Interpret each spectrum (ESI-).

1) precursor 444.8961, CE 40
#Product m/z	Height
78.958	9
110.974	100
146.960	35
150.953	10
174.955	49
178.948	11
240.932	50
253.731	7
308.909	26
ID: Likely inorganic or metal-containing ion. The spectrum may be mixed. RT = 718 s

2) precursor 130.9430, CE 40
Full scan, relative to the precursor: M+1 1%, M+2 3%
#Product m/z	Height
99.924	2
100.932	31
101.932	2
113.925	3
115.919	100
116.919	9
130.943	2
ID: Likely inorganic or metal-containing ion. RT = 718 s

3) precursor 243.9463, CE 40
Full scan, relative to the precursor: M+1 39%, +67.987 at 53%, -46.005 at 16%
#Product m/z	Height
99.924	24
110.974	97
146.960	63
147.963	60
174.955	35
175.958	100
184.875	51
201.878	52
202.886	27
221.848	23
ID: Likely inorganic or metal-containing ion. RT = 718 s

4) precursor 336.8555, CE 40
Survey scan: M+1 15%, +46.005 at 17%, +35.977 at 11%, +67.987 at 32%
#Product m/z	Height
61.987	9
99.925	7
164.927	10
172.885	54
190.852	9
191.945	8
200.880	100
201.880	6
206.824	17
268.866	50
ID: Likely inorganic or metal-containing ion. RT = 720 s

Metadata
Organism: Edwardsiella tarda
Acquired on: Agilent 6470A
Preparation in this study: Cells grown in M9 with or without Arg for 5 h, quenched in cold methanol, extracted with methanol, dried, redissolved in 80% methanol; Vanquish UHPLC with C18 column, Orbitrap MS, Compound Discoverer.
Treatment: exogenous L-arginine
Material: Bacterial cells
Strain: ATCC 15947
Time: 5 h
Medium: M9 minimal medium
Title: Impact of Exogenous Arginine Addition on the Bacterial Metabolome
